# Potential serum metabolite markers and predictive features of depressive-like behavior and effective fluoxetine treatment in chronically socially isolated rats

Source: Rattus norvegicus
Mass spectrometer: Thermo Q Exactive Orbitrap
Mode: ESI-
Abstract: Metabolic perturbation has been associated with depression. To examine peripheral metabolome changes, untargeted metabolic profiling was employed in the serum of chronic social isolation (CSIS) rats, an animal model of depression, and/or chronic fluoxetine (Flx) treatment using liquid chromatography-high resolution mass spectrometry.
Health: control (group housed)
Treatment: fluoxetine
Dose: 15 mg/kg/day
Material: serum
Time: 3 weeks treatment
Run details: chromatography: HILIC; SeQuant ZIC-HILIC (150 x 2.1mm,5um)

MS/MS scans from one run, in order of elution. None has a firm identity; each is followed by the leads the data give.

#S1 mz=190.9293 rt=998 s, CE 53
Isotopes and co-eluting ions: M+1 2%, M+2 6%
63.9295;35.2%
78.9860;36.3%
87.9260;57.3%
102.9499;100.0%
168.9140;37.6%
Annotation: Likely inorganic or metal-containing ion. (p = 0.65)

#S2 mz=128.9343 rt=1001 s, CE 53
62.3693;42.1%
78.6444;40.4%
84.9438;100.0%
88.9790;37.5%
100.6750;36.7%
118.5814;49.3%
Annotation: Likely inorganic or metal-containing ion. This scan alone may not settle the call. (p = 0.78) The spectrum may be mixed.

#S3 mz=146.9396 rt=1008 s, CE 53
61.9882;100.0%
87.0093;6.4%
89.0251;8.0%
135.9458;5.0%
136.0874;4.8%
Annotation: Likely inorganic or metal-containing ion. This scan alone may not settle the call. (p = 0.76) The spectrum may be mixed.

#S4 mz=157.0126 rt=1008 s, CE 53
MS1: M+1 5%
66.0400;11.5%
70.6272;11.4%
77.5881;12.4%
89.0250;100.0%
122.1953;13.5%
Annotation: Ion formula probably C5H2N4NaO-. This ion alone may not settle the call. Much of the strong signal is not assigned to this ion.

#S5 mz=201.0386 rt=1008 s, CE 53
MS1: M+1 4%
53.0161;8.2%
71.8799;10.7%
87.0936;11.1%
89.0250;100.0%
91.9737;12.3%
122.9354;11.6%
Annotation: Ion formula probably C7H6N4NaO2-. This ion alone may not settle the call. (p = 0.66)

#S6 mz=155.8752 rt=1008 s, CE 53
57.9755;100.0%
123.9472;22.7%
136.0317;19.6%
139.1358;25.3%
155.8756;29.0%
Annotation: Likely inorganic or metal-containing ion. (p = 0.65)

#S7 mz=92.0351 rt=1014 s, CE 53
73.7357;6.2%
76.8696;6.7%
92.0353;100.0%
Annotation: Ion formula probably C2H6NO3-. This scan alone may not settle the call.

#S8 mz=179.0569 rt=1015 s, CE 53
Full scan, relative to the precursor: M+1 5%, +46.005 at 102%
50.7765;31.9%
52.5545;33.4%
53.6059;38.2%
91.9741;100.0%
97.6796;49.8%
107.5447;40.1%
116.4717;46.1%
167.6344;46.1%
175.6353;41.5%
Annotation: Ion formula probably C7H7N4O2-. This scan alone may not settle the call. Much of the strong signal is not assigned to this ion.

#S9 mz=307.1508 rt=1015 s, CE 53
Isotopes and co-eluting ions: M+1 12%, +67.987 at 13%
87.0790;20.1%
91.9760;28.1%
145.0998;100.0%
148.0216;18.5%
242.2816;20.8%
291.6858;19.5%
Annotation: Ion formula probably C12H23N2O7-. This scan alone may not settle the call. Much of the strong signal is not assigned to this ion.

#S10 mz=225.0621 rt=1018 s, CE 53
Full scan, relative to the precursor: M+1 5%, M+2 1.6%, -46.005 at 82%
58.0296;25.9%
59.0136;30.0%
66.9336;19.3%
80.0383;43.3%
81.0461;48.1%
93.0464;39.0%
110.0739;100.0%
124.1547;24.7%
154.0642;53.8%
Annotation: Ion formula probably C8H9N4O4-. This ion alone may not settle the call.

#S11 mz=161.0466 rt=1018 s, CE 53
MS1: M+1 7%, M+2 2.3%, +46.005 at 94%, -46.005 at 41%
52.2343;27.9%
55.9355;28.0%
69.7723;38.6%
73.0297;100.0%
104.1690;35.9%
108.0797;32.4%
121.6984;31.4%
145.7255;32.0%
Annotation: Ion formula probably C7H5N4O-. This ion alone may not settle the call. Much of the strong signal is not assigned to this ion.

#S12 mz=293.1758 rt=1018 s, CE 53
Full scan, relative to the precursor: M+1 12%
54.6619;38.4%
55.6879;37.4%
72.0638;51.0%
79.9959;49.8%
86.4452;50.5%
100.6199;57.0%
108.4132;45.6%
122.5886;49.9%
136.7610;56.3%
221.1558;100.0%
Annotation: Ion formula probably C17H25O4-. This scan alone may not settle the call. Much of the strong signal is not assigned to this ion.

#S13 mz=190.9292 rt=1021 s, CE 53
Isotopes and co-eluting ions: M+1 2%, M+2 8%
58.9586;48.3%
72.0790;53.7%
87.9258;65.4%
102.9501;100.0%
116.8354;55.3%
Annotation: Likely inorganic or metal-containing ion. (p = 0.65)

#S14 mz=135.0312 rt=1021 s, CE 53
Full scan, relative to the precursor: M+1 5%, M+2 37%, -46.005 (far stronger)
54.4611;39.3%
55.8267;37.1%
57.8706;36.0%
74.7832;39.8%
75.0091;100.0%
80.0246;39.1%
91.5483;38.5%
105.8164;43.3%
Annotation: Ion formula probably C5H3N4O-. This scan alone may not settle the call. Much of the strong signal is not assigned to this ion.

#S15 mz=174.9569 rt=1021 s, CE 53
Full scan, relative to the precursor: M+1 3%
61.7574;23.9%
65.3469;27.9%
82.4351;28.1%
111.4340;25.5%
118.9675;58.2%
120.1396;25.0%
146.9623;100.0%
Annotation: Likely inorganic or metal-containing ion. This scan alone may not settle the call. (p = 0.78)

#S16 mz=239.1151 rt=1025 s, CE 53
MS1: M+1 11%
58.0296;100.0% (C2H4NO-)
103.9185;24.0%
168.0790;69.6% (C7H10N3O2- loss of C3H5NO)
239.1155;33.6% (precursor)
Annotation: Tentatively Anserine, Cn1cncc1CC(NC(=O)CCN)C(=O)O or a related isomer (C10H16N4O3, [M-H]-). (p = 0.50).
Chance of each structure for C10H16N4O3 [M-H]-: Anserine, Cn1cncc1CC(NC(=O)CCN)C(=O)O, p=0.25 | Balenine, Cn1cnc(CC(NC(=O)CCN)C(=O)O)c1, p=0.06 | none of these, p=0.69

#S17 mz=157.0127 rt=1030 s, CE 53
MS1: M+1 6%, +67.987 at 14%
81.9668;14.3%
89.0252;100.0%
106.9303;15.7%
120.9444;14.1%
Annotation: Ion formula probably C5H2N4NaO-. This ion alone may not settle the call. Much of the strong signal is not assigned to this ion.

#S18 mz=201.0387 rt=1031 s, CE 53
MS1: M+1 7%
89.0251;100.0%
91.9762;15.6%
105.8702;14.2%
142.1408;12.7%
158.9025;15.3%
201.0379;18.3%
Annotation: Ion formula probably C7H6N4NaO2-. This ion alone may not settle the call. (p = 0.87)

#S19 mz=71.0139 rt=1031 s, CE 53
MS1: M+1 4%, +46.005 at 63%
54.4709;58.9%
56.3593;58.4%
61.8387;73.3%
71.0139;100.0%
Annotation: Ion formula probably C3H3O2-. This ion alone may not settle the call. Much of the strong signal is not assigned to this ion.

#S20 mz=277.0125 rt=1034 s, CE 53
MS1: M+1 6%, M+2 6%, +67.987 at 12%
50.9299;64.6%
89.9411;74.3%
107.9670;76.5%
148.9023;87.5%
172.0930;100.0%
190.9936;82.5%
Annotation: Likely inorganic or metal-containing ion. (p = 0.65)

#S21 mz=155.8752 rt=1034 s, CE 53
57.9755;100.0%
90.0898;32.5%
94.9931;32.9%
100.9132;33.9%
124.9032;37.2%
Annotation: Likely inorganic or metal-containing ion. (p = 0.65)

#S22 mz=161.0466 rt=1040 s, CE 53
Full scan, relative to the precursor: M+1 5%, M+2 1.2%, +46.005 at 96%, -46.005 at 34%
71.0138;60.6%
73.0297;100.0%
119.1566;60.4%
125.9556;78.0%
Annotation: Ion formula probably C7H5N4O-. This ion alone may not settle the call. Much of the strong signal is not assigned to this ion.

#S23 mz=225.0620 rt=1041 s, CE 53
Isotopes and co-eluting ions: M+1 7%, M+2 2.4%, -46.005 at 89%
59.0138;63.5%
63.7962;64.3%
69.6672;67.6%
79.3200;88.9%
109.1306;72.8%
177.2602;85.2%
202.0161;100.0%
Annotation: Ion formula probably C8H9N4O4-. This ion alone may not settle the call. Much of the strong signal is not assigned to this ion.

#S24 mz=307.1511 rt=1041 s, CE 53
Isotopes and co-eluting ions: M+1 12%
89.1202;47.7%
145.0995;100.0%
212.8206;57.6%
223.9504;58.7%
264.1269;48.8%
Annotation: Ion formula probably C12H23N2O7-. This scan alone may not settle the call. Much of the strong signal is not assigned to this ion.

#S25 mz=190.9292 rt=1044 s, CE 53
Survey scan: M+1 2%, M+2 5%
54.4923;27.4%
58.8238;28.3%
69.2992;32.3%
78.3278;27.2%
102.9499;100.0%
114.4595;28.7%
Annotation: Likely inorganic or metal-containing ion. This scan alone may not settle the call. (p = 0.78)

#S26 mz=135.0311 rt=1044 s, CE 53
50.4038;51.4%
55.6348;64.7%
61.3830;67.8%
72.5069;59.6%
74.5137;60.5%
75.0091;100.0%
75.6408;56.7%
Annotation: Ion formula probably C5H3N4O-. This scan alone may not settle the call. Much of the strong signal is not assigned to this ion. The spectrum may be mixed.

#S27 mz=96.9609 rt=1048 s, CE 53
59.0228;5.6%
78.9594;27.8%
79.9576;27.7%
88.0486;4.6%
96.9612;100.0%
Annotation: Likely inorganic or metal-containing ion. (p = 0.65)

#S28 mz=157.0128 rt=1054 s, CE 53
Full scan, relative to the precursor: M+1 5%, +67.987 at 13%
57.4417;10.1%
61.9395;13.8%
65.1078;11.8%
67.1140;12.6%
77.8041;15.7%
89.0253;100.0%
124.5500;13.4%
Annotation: Ion formula probably C5H2N4NaO-. This ion alone may not settle the call. Much of the strong signal is not assigned to this ion.

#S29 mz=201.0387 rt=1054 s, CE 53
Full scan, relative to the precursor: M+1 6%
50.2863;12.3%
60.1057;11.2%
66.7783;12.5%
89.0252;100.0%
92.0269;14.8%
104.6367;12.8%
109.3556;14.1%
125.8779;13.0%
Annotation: Ion formula probably C7H6N4NaO2-. This ion alone may not settle the call. (p = 0.75)

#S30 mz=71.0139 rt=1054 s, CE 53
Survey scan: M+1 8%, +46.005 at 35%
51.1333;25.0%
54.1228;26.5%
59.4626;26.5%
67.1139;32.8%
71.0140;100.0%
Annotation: Ion formula probably C3H3O2-. Possibly formed in the source. Much of the strong signal is not assigned to this ion.

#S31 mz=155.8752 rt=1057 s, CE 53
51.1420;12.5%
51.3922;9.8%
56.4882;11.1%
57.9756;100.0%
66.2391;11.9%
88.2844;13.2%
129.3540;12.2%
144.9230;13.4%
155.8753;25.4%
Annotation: Likely inorganic or metal-containing ion. This scan alone may not settle the call. (p = 0.78)

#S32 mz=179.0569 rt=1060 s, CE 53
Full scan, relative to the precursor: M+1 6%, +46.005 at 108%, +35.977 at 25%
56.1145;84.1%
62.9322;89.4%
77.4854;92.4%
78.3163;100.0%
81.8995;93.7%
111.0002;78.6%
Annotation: Ion formula probably C7H7N4O2-. This scan alone may not settle the call. Much of the strong signal is not assigned to this ion.

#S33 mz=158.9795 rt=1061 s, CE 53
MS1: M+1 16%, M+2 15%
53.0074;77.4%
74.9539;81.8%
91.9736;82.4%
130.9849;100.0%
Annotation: Likely inorganic or metal-containing ion. (p = 0.65)

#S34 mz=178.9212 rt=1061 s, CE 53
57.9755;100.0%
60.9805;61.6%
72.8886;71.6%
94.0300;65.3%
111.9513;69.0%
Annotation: Likely inorganic or metal-containing ion. (p = 0.65) The spectrum may be mixed.
